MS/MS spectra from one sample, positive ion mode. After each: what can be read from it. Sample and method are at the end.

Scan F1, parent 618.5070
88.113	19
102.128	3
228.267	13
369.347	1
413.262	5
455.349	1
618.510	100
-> By mass alone: 102.128 C6H16N+, 88.113 C5H14N+. Observed at 14.1 min.

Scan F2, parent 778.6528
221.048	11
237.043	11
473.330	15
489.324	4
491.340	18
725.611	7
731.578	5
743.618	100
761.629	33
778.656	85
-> Neutral losses: NH3 to 761.629, H2O + NH3 to 743.618. Observed at 14.3 min.

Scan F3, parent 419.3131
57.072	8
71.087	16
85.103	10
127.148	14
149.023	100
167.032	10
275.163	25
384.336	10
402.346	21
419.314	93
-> By mass alone: 127.148 C9H19+. Tentative formulas, best first: C26H43O4+, score 0.08. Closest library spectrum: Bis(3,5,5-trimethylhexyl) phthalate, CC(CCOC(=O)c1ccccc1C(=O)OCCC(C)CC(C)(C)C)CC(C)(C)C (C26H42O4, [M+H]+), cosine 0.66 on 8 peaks; too weak to name it. Observed at 15.6 min.

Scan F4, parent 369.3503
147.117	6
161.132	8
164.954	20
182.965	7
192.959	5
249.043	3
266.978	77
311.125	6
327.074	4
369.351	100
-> By mass alone: 161.132 C12H17+, 147.117 C11H15+. Observed at 15.7 min.

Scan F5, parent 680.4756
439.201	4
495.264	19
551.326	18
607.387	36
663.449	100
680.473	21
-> Composition C42H67NO4P+; not identified further. Observed at 15.8 min.

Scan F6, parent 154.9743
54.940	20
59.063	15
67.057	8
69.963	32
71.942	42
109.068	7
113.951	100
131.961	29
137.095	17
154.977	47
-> Likely inorganic or metal-containing ion. Observed at 16.3 min.

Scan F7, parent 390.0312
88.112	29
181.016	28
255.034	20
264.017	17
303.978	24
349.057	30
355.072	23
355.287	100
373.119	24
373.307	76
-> By mass alone: 88.112 C5H14N+. Observed at 16.4 min.

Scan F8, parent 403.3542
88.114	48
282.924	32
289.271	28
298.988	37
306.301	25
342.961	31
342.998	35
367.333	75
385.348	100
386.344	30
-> Neutral losses: 2 H2O to 367.333. Observed at 16.6 min.

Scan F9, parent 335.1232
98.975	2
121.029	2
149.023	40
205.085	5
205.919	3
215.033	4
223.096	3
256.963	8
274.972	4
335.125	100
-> Tentative formulas, best first: C16H19N2O6+, score 0.38. Observed at 17.3 min.

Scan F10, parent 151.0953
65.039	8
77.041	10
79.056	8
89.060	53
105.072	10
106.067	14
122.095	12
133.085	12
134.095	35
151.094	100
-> Neutral losses: H2O to 133.085. By mass alone: 89.060 C4H9O2+. Often a marker: 89.060 (polyethylene glycol unit); isomers are possible. Observed at 17.9 min.

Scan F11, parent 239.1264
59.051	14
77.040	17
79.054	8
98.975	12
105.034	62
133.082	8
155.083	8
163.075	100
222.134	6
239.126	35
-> C13H19O4+; most likely C13H18O4 as [M+H]+. No structure assigned. This scan alone may not settle the call. Observed at 18.0 min.
Fragment ions: 79.054: C6H7+; 105.034: C7H5O+; 163.075: C10H11O2+; 239.126: C13H19O4+ precursor
Possible structures for C13H18O4 [M+H]+ (probability): 16% 1-(2-hydroxypropoxy)propan-2-yl benzoate, CC(O)COCC(C)OC(=O)c1ccccc1; 9% 1-(1-hydroxypropan-2-yloxy)propan-2-yl benzoate, CC(CO)OCC(C)OC(=O)c1ccccc1; 75% none of these

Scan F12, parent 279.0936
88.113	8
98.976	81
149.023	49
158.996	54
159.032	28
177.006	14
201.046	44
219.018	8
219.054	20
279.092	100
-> Composition C18H16OP+; not identified further. Much of the strong signal is not assigned to this ion. Observed at 18.0 min.

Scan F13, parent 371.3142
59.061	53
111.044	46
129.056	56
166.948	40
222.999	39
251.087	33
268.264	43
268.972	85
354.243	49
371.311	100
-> By mass alone: 59.061 C2H7N2+. Observed at 18.5 min.

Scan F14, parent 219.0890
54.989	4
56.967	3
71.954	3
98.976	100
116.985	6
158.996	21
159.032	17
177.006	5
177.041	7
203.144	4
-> Likely metal adduct ion. Observed at 18.5 min.

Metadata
Organism: Rattus norvegicus
Run details: method: reversed phase LC-QTOF; time: 52 weeks of diet; genotype: high capacity runner; material: plasma; treatment: ad libitum feeding; feeding state: Fed
Title: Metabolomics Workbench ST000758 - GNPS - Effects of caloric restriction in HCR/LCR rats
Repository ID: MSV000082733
